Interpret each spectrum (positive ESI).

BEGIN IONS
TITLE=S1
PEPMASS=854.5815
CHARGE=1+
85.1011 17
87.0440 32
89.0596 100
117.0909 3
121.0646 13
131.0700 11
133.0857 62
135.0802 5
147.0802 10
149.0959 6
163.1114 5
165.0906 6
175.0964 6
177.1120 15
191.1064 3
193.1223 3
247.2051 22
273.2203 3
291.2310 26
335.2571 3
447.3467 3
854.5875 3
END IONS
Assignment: Tentatively CCCCCCCCCc1ccc(OCCOCCOCCOCCOCCOCCOCCOCCOCCOCCOCCOCCOCCOCCO)cc1 or a related isomer (C43H80O15, [M+NH4]+). (p = 0.52). Retention 330 s.
Possible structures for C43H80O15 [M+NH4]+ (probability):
- 0.33 CCCCCCCCCc1ccc(OCCOCCOCCOCCOCCOCCOCCOCCOCCOCCOCCOCCOCCOCCO)cc1
- 0.06 CCC(C)CCC(CC)c1ccc(OCCOCCOCCOCCOCCOCCOCCOCCOCCOCCOCCOCCOCCOCCO)cc1
- 0.04 CCCCCCC(C)(C)c1ccc(OCCOCCOCCOCCOCCOCCOCCOCCOCCOCCOCCOCCOCCOCCO)cc1
- 0.57 something else
Assigned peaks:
- 85.1011 = C6H13+
- 87.0440 = C4H7O2+
- 89.0596 = C4H9O2+
- 121.0646 = C8H9O+
- 131.0700 = C6H11O3+
- 133.0857 = C6H13O3+
- 135.0802 = C9H11O+
- 147.0802 = C10H11O+
- 149.0959 = C10H13O+
- 163.1114 = C11H15O+
- 165.0906 = C10H13O2+
- 175.0964 = C8H15O4+
- 177.1120 = C8H17O4+
- 247.2051 = C17H27O+
- 291.2310 = C19H31O2+
- 854.5875 = C43H84NO15+ (precursor)

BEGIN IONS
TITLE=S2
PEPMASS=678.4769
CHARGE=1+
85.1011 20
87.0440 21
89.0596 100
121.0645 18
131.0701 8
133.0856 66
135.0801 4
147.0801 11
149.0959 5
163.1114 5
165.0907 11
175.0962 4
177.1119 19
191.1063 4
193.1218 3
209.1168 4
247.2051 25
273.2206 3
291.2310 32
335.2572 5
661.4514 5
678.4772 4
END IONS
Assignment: Tentatively CCCCCCCCCc1ccc(OCCOCCOCCOCCOCCOCCOCCOCCOCCOCCO)cc1 or a related isomer (C35H64O11, [M+NH4]+). Class: Phenol ethers. (p = 0.52). Retention 334 s.
Possible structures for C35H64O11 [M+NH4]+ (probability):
- 0.18 CCCCCCCCCc1ccc(OCCOCCOCCOCCOCCOCCOCCOCCOCCOCCO)cc1
- 0.14 CCCCCCC(C)(C)c1ccc(OCCOCCOCCOCCOCCOCCOCCOCCOCCOCCO)cc1
- 0.06 CC(C)CC(C)CC(C)c1ccc(OCCOCCOCCOCCOCCOCCOCCOCCOCCOCCO)cc1
- 0.62 something else
Assigned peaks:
- 85.1011 = C6H13+
- 87.0440 = C4H7O2+
- 89.0596 = C4H9O2+
- 121.0645 = C8H9O+
- 131.0701 = C6H11O3+
- 133.0856 = C6H13O3+
- 135.0801 = C9H11O+
- 147.0801 = C10H11O+
- 149.0959 = C10H13O+
- 163.1114 = C11H15O+
- 165.0907 = C10H13O2+
- 175.0962 = C8H15O4+
- 177.1119 = C8H17O4+
- 247.2051 = C17H27O+
- 291.2310 = C19H31O2+
- 335.2572 = C21H35O3+
- 661.4514 = C35H65O11+ (NH3 lost)
- 678.4772 = C35H68NO11+ (precursor)

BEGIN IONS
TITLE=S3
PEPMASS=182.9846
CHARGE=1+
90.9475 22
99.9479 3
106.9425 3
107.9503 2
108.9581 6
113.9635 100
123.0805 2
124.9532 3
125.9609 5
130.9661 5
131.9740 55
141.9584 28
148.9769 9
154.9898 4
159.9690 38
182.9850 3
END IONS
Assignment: Reads as iron adduct ion (FeC5H7N2O2+). (p = 0.91). Retention 332 s.

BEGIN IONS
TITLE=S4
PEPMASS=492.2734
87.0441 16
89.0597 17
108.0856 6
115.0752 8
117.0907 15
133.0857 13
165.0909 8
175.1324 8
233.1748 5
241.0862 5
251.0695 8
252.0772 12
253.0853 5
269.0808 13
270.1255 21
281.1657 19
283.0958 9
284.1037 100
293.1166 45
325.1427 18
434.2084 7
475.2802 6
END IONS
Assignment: Small ions: 133.0857 C6H13O3+, 117.0907 C6H13O2+, 115.0752 C6H11O2+, 89.0597 C4H9O2+, 87.0441 C4H7O2+. Commonly read as 89.0597 (polyethylene glycol unit), though other structures fit. Retention 345 s.

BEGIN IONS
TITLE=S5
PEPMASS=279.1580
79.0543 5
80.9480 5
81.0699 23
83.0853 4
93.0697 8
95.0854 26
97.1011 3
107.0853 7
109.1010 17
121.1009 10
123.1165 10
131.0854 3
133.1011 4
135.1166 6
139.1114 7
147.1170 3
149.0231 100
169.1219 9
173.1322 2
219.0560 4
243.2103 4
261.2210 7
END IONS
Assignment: Tentatively Dibutyl phthalate, CCCCOC(=O)c1ccccc1C(=O)OCCCC or a related isomer (C16H22O4, [M+H]+). Class: Benzene and substituted derivatives. (p = 0.64). Retention 332 s.
Possible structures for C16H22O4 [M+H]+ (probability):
- 0.64 Dibutyl phthalate, CCCCOC(=O)c1ccccc1C(=O)OCCCC
- 0.06 Diisobutyl phthalate, CC(C)COC(=O)c1ccccc1C(=O)OCC(C)C
- 0.30 something else
Assigned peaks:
- 79.0543 = C6H7+
- 81.0699 = C6H9+ (C10H14O4 lost)
- 83.0853 = C6H11+ (C10H12O4 lost)
- 93.0697 = C7H9+ (C9H14O4 lost)
- 95.0854 = C7H11+ (C9H12O4 lost)
- 107.0853 = C8H11+ (C8H12O4 lost)
- 109.1010 = C8H13+ (C8H10O4 lost)
- 121.1009 = C9H13+ (C7H10O4 lost)
- 123.1165 = C9H15+ (C7H8O4 lost)
- 135.1166 = C10H15+ (C6H8O4 lost)
- 139.1114 = C9H15O+ (C7H8O3 lost)
- 149.0231 = C8H5O3+ (C8H18O lost)
- 169.1219 = C10H17O2+ (C6H6O2 lost)

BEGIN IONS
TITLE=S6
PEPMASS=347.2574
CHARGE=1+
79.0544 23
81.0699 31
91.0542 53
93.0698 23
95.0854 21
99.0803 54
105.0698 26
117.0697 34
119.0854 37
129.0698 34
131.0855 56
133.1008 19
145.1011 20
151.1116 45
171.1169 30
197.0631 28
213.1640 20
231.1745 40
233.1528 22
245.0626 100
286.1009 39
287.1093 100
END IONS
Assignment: Composition C22H35O3+; not identified further. (p = 1.00). Retention 345 s.
Assigned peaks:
- 79.0544 = C6H7+
- 81.0699 = C6H9+
- 91.0542 = C7H7+
- 93.0698 = C7H9+
- 95.0854 = C7H11+
- 99.0803 = C6H11O+
- 105.0698 = C8H9+
- 117.0697 = C9H9+
- 119.0854 = C9H11+
- 129.0698 = C10H9+
- 131.0855 = C10H11+
- 133.1008 = C10H13+
- 145.1011 = C11H13+
- 151.1116 = C10H15O+ (C12H20O2 lost)
- 171.1169 = C13H15+ (C9H20O3 lost)
- 213.1640 = C16H21+ (C6H14O3 lost)
- 231.1745 = C16H23O+ (C6H12O2 lost)
- 233.1528 = C15H21O2+ (C7H14O lost)

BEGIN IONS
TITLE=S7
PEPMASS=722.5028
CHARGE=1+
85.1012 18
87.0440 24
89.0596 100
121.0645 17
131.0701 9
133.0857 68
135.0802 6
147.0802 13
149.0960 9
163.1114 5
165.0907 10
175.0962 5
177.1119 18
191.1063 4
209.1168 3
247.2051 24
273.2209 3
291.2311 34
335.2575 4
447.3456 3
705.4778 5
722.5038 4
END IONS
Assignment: Tentatively CCCCCCCCCc1ccc(OCCOCCOCCOCCOCCOCCOCCOCCOCCOCCOCCO)cc1 or a related isomer (C37H68O12, [M+NH4]+). (p = 0.52). Retention 334 s.
Possible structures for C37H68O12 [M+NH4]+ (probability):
- 0.37 CCCCCCCCCc1ccc(OCCOCCOCCOCCOCCOCCOCCOCCOCCOCCOCCO)cc1
- 0.11 CCCCCCC(C)(C)c1ccc(OCCOCCOCCOCCOCCOCCOCCOCCOCCOCCOCCO)cc1
- 0.06 CCC(C)CCC(CC)c1ccc(OCCOCCOCCOCCOCCOCCOCCOCCOCCOCCOCCO)cc1
- 0.46 something else
Assigned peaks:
- 85.1012 = C6H13+
- 87.0440 = C4H7O2+
- 89.0596 = C4H9O2+
- 121.0645 = C8H9O+
- 131.0701 = C6H11O3+
- 133.0857 = C6H13O3+
- 135.0802 = C9H11O+
- 147.0802 = C10H11O+
- 149.0960 = C10H13O+
- 163.1114 = C11H15O+
- 165.0907 = C10H13O2+
- 175.0962 = C8H15O4+
- 177.1119 = C8H17O4+
- 247.2051 = C17H27O+
- 291.2311 = C19H31O2+
- 335.2575 = C21H35O3+
- 705.4778 = C37H69O12+ (NH3 lost)
- 722.5038 = C37H72NO12+ (precursor)

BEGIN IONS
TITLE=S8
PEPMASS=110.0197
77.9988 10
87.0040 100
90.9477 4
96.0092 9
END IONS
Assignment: Reads as magnesium adduct ion (MgC2H4N3O+). This scan alone may not settle the call. (p = 0.90). Retention 341 s.

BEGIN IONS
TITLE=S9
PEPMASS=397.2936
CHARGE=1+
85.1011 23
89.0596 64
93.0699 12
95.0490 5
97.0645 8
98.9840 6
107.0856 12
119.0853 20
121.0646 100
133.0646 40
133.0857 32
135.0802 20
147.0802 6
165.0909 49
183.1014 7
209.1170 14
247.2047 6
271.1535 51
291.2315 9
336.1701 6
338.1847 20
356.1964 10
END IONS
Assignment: Tentatively nonoxynol 4, CCCCCCCCCc1ccc(OCCOCCOCCOCCO)cc1 or a related isomer (C23H40O5, [M+H]+). (p = 0.51). Retention 339 s.
Possible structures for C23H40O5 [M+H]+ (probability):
- 0.25 CCCCCCC(C)(C)c1ccc(OCCOCCOCCOCCO)cc1
- 0.19 nonoxynol 4, CCCCCCCCCc1ccc(OCCOCCOCCOCCO)cc1
- 0.56 something else
Assigned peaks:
- 85.1011 = C6H13+
- 93.0699 = C7H9+
- 95.0490 = C6H7O+
- 97.0645 = C6H9O+
- 107.0856 = C8H11+
- 119.0853 = C9H11+
- 121.0646 = C8H9O+
- 133.0646 = C9H9O+
- 135.0802 = C9H11O+
- 147.0802 = C10H11O+
- 165.0909 = C10H13O2+
- 183.1014 = C10H15O3+
- 209.1170 = C12H17O3+ (C11H24O2 lost)
- 247.2047 = C17H27O+ (C6H14O4 lost)
- 271.1535 = C14H23O5+ (C9H18 lost)
- 291.2315 = C19H31O2+ (C4H10O3 lost)

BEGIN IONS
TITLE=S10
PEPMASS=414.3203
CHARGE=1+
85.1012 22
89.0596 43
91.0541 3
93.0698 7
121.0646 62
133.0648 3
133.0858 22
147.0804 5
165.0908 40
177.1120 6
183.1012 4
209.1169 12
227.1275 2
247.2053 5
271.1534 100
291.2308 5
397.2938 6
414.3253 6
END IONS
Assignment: Likely formula C23H40O5 ([M+NH4]+, ion C23H44NO5+). (p = 1.00). Retention 335 s.
Possible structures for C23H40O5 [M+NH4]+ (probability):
- 0.30 CCCCCCC(C)(C)c1ccc(OCCOCCOCCOCCO)cc1
- 0.70 something else
Assigned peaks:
- 85.1012 = C6H13+
- 93.0698 = C7H9+
- 121.0646 = C8H9O+
- 147.0804 = C10H11O+
- 165.0908 = C10H13O2+
- 183.1012 = C10H15O3+
- 209.1169 = C12H17O3+
- 271.1534 = C14H23O5+ (C9H21N lost)
- 397.2938 = C23H41O5+ (NH3 lost)
- 414.3253 = C23H44NO5+ (precursor)

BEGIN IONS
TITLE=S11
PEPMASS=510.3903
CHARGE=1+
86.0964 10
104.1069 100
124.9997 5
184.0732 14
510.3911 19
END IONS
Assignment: Probably LPC O-18:0, C26H56NO6P, as [M+H]+. (p = 0.76). Retention 343 s.
Assigned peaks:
- 86.0964 = C5H12N+
- 104.1069 = C5H14NO+
- 124.9997 = C2H6O4P+
- 184.0732 = C5H15NO4P+
- 510.3911 = C26H57NO6P+ (precursor)

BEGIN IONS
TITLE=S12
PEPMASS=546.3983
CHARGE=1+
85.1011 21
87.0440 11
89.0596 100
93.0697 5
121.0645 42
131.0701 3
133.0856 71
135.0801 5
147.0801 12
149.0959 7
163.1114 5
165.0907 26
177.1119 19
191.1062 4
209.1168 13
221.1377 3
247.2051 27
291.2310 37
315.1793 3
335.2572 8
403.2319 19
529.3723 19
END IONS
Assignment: Tentatively CCCCCCCCCc1ccc(OCCOCCOCCOCCOCCOCCOCCO)cc1 or a related isomer (C29H52O8, [M+NH4]+). (p = 0.52). Retention 337 s.
Possible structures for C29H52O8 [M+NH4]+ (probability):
- 0.22 CCCCCCCCCc1ccc(OCCOCCOCCOCCOCCOCCOCCO)cc1
- 0.18 CCCCCCC(C)(C)c1ccc(OCCOCCOCCOCCOCCOCCOCCO)cc1
- 0.60 something else
Assigned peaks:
- 85.1011 = C6H13+
- 87.0440 = C4H7O2+
- 93.0697 = C7H9+
- 121.0645 = C8H9O+
- 135.0801 = C9H11O+
- 147.0801 = C10H11O+
- 149.0959 = C10H13O+
- 163.1114 = C11H15O+
- 165.0907 = C10H13O2+
- 209.1168 = C12H17O3+
- 247.2051 = C17H27O+
- 291.2310 = C19H31O2+
- 403.2319 = C20H35O8+ (C9H21N lost)
- 529.3723 = C29H53O8+ (NH3 lost)

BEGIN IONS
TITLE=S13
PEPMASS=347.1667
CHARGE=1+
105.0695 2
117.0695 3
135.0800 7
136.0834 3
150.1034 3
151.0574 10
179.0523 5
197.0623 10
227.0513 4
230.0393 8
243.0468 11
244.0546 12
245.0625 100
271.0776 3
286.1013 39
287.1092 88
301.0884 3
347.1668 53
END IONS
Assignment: Tentative formulas, best first: C20H27O3S+ 0.35. Small ions: 135.0800 C9H11O+. Retention 334 s.

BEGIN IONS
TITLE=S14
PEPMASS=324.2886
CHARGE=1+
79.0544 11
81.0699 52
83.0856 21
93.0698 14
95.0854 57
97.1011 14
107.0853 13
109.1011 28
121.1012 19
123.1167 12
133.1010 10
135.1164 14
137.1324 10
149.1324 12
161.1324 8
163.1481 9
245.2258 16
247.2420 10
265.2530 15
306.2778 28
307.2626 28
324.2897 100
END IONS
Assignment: Likely formula C20H37NO2 ([M+H]+, ion C20H38NO2+). (p = 0.96). Retention 340 s.
Assigned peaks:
- 79.0544 = C6H7+
- 81.0699 = C6H9+
- 83.0856 = C6H11+
- 93.0698 = C7H9+
- 95.0854 = C7H11+
- 97.1011 = C7H13+
- 107.0853 = C8H11+
- 109.1011 = C8H13+
- 121.1012 = C9H13+
- 123.1167 = C9H15+
- 133.1010 = C10H13+ (C10H25NO2 lost)
- 135.1164 = C10H15+ (C10H23NO2 lost)
- 137.1324 = C10H17+ (C10H21NO2 lost)
- 149.1324 = C11H17+ (C9H21NO2 lost)
- 161.1324 = C12H17+ (C8H21NO2 lost)
- 163.1481 = C12H19+ (C8H19NO2 lost)
- 245.2258 = C18H29+ (C2H9NO2 lost)
- 247.2420 = C18H31+ (C2H7NO2 lost)
- 265.2530 = C18H33O+ (C2H5NO lost)
- 306.2778 = C20H36NO+ (H2O lost)
- 307.2626 = C20H35O2+ (NH3 lost)
- 324.2897 = C20H38NO2+ (precursor)

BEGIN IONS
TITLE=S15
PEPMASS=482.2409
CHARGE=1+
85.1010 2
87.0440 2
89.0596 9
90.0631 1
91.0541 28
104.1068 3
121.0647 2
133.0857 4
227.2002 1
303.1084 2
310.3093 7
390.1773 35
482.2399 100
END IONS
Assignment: Tentative formulas, best first: C21H40NO9S+ 0.26. Small ions: 133.0857 C6H13O3+, 121.0647 C8H9O+, 104.1068 C5H14NO+, 91.0541 C7H7+, 89.0596 C4H9O2+, 87.0440 C4H7O2+, 85.1010 C6H13+. Commonly read as 91.0541 (benzyl or tropylium), 89.0596 (polyethylene glycol unit), though other structures fit. Retention 327 s.

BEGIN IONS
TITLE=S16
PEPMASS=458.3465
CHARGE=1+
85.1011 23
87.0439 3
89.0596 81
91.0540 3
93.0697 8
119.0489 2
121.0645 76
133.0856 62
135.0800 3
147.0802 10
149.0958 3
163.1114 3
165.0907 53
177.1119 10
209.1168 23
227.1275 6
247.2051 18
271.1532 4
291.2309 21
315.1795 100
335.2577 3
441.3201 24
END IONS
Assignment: Tentatively CCCCCCCCCc1ccc(OCCOCCOCCOCCOCCO)cc1 or a related isomer (C25H44O6, [M+NH4]+). (p = 0.51). Retention 338 s.
Possible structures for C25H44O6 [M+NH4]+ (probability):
- 0.28 CCCCCCC(C)(C)c1ccc(OCCOCCOCCOCCOCCO)cc1
- 0.14 CCCCCCCCCc1ccc(OCCOCCOCCOCCOCCO)cc1
- 0.58 something else
Assigned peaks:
- 85.1011 = C6H13+
- 93.0697 = C7H9+
- 121.0645 = C8H9O+
- 147.0802 = C10H11O+
- 165.0907 = C10H13O2+
- 209.1168 = C12H17O3+
- 227.1275 = C12H19O4+
- 247.2051 = C17H27O+
- 315.1795 = C16H27O6+ (C9H21N lost)
- 441.3201 = C25H45O6+ (NH3 lost)

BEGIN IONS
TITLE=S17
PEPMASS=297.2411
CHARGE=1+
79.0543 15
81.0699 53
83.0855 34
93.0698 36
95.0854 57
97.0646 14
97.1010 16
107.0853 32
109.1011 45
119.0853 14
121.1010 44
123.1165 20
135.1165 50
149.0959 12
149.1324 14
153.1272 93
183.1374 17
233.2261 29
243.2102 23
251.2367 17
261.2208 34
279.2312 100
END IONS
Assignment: Probably FA 18:2;O, C18H32O3, as [M+H]+. (p = 0.86). Retention 336 s.
Assigned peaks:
- 79.0543 = C6H7+
- 81.0699 = C6H9+
- 83.0855 = C6H11+
- 93.0698 = C7H9+
- 95.0854 = C7H11+
- 97.0646 = C6H9O+
- 97.1010 = C7H13+
- 107.0853 = C8H11+ (C10H22O3 lost)
- 109.1011 = C8H13+ (C10H20O3 lost)
- 119.0853 = C9H11+ (C9H22O3 lost)
- 121.1010 = C9H13+ (C9H20O3 lost)
- 123.1165 = C9H15+ (C9H18O3 lost)
- 135.1165 = C10H15+ (C8H18O3 lost)
- 149.0959 = C10H13O+ (C8H20O2 lost)
- 149.1324 = C11H17+ (C7H16O3 lost)
- 153.1272 = C10H17O+ (C8H16O2 lost)
- 183.1374 = C11H19O2+ (C7H14O lost)
- 233.2261 = C17H29+ (CH2O2 + H2O lost)
- 243.2102 = C18H27+ (3 H2O lost)
- 251.2367 = C17H31O+ (CH2O2 lost)
- 261.2208 = C18H29O+ (2 H2O lost)
- 279.2312 = C18H31O2+ (H2O lost)

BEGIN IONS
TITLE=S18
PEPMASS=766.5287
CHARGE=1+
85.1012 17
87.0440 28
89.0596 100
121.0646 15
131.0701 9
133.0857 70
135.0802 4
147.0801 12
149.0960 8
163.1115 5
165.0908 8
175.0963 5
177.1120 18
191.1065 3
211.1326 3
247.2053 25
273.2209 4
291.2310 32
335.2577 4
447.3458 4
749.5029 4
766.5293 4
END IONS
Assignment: Tentatively CCCCCCCCCc1ccc(OCCOCCOCCOCCOCCOCCOCCOCCOCCOCCOCCOCCO)cc1 or a related isomer (C39H72O13, [M+NH4]+). (p = 0.52). Retention 333 s.
Possible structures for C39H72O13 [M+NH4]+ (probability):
- 0.33 CCCCCCCCCc1ccc(OCCOCCOCCOCCOCCOCCOCCOCCOCCOCCOCCOCCO)cc1
- 0.04 CCCCCCC(C)(C)c1ccc(OCCOCCOCCOCCOCCOCCOCCOCCOCCOCCOCCOCCO)cc1
- 0.63 something else
Assigned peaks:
- 85.1012 = C6H13+
- 87.0440 = C4H7O2+
- 89.0596 = C4H9O2+
- 121.0646 = C8H9O+
- 131.0701 = C6H11O3+
- 133.0857 = C6H13O3+
- 135.0802 = C9H11O+
- 147.0801 = C10H11O+
- 149.0960 = C10H13O+
- 163.1115 = C11H15O+
- 165.0908 = C10H13O2+
- 175.0963 = C8H15O4+
- 177.1120 = C8H17O4+
- 247.2053 = C17H27O+
- 291.2310 = C19H31O2+
- 335.2577 = C21H35O3+
- 766.5293 = C39H76NO13+ (precursor)

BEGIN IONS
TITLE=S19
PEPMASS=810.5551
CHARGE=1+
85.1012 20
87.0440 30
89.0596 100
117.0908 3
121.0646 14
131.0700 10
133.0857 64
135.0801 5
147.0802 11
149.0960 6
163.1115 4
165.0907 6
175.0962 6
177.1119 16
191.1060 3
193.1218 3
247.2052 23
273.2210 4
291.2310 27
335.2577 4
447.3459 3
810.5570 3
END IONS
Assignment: Tentatively CCCCCCCCCc1ccc(OCCOCCOCCOCCOCCOCCOCCOCCOCCOCCOCCOCCOCCO)cc1 or a related isomer (C41H76O14, [M+NH4]+). (p = 0.52). Retention 331 s.
Possible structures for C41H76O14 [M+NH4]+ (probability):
- 0.23 CCCCCCCCCc1ccc(OCCOCCOCCOCCOCCOCCOCCOCCOCCOCCOCCOCCOCCO)cc1
- 0.05 CCCCCCC(C)(C)c1ccc(OCCOCCOCCOCCOCCOCCOCCOCCOCCOCCOCCOCCOCCO)cc1
- 0.05 CCC(C)CCC(CC)c1ccc(OCCOCCOCCOCCOCCOCCOCCOCCOCCOCCOCCOCCOCCO)cc1
- 0.03 CCCCCC(C)(CC)c1ccc(OCCOCCOCCOCCOCCOCCOCCOCCOCCOCCOCCOCCOCCO)cc1
- 0.64 something else
Assigned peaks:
- 85.1012 = C6H13+
- 87.0440 = C4H7O2+
- 89.0596 = C4H9O2+
- 121.0646 = C8H9O+
- 131.0700 = C6H11O3+
- 133.0857 = C6H13O3+
- 135.0801 = C9H11O+
- 147.0802 = C10H11O+
- 149.0960 = C10H13O+
- 163.1115 = C11H15O+
- 165.0907 = C10H13O2+
- 175.0962 = C8H15O4+
- 177.1119 = C8H17O4+
- 247.2052 = C17H27O+
- 291.2310 = C19H31O2+
- 810.5570 = C41H80NO14+ (precursor)

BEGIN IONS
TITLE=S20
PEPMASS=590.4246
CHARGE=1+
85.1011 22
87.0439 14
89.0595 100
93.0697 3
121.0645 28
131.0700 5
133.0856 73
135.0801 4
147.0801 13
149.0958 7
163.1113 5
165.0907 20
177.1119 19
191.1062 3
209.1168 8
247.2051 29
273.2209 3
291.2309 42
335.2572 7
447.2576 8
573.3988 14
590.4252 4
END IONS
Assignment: Tentatively CCCCCCCCCc1ccc(OCCOCCOCCOCCOCCOCCOCCOCCO)cc1 or a related isomer (C31H56O9, [M+NH4]+). (p = 0.52). Retention 336 s.
Possible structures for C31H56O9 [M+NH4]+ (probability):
- 0.30 CCCCCCCCCc1ccc(OCCOCCOCCOCCOCCOCCOCCOCCO)cc1
- 0.20 CCCCCCC(C)(C)c1ccc(OCCOCCOCCOCCOCCOCCOCCOCCO)cc1
- 0.50 something else
Assigned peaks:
- 85.1011 = C6H13+
- 87.0439 = C4H7O2+
- 121.0645 = C8H9O+
- 131.0700 = C6H11O3+
- 135.0801 = C9H11O+
- 147.0801 = C10H11O+
- 149.0958 = C10H13O+
- 163.1113 = C11H15O+
- 165.0907 = C10H13O2+
- 209.1168 = C12H17O3+
- 247.2051 = C17H27O+
- 291.2309 = C19H31O2+
- 447.2576 = C22H39O9+ (C9H21N lost)
- 573.3988 = C31H57O9+ (NH3 lost)
- 590.4252 = C31H60NO9+ (precursor)

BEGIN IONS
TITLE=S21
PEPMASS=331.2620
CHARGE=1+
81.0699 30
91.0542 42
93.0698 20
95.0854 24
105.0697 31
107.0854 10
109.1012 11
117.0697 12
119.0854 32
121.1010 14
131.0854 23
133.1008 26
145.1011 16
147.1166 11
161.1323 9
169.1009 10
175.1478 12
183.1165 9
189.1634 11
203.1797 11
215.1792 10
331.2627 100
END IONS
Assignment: Likely formula C22H34O2 ([M+H]+, ion C22H35O2+). Class: Fatty Acyls. (p = 0.81). Retention 343 s.
Assigned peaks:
- 81.0699 = C6H9+
- 91.0542 = C7H7+
- 93.0698 = C7H9+
- 95.0854 = C7H11+
- 105.0697 = C8H9+
- 107.0854 = C8H11+
- 109.1012 = C8H13+
- 117.0697 = C9H9+
- 119.0854 = C9H11+
- 121.1010 = C9H13+
- 131.0854 = C10H11+
- 133.1008 = C10H13+ (C12H22O2 lost)
- 145.1011 = C11H13+ (C11H22O2 lost)
- 147.1166 = C11H15+ (C11H20O2 lost)
- 161.1323 = C12H17+ (C10H18O2 lost)
- 169.1009 = C13H13+ (C9H22O2 lost)
- 175.1478 = C13H19+ (C9H16O2 lost)
- 189.1634 = C14H21+ (C8H14O2 lost)
- 203.1797 = C15H23+ (C7H12O2 lost)
- 215.1792 = C16H23+ (C6H12O2 lost)
- 331.2627 = C22H35O2+ (precursor)

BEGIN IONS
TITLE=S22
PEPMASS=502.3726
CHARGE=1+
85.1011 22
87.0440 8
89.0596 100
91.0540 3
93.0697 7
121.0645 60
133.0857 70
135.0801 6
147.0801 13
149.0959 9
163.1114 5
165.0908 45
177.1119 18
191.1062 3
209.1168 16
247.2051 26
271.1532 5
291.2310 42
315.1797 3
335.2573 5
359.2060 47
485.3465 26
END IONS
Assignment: Tentatively CCCCCCCCCc1ccc(OCCOCCOCCOCCOCCOCCO)cc1 or a related isomer (C27H48O7, [M+NH4]+). (p = 0.51). Retention 338 s.
Possible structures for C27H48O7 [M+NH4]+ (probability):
- 0.21 CCCCCCC(C)(C)c1ccc(OCCOCCOCCOCCOCCOCCO)cc1
- 0.14 CCCCCCCCCc1ccc(OCCOCCOCCOCCOCCOCCO)cc1
- 0.65 something else
Assigned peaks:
- 85.1011 = C6H13+
- 87.0440 = C4H7O2+
- 93.0697 = C7H9+
- 121.0645 = C8H9O+
- 135.0801 = C9H11O+
- 147.0801 = C10H11O+
- 149.0959 = C10H13O+
- 163.1114 = C11H15O+
- 165.0908 = C10H13O2+
- 209.1168 = C12H17O3+
- 247.2051 = C17H27O+
- 271.1532 = C14H23O5+
- 359.2060 = C18H31O7+ (C9H21N lost)
- 485.3465 = C27H49O7+ (NH3 lost)

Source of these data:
Organism: Homo sapiens
Acquired on: Q Exactive
Study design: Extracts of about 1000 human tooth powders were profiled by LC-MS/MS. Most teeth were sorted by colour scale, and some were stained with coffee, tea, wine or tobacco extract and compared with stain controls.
Extract: methanol-water (1:1)
Clinical group: no disease reported
Method: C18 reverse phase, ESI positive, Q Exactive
Material: tooth powder
Title: phase2 1000 teeth
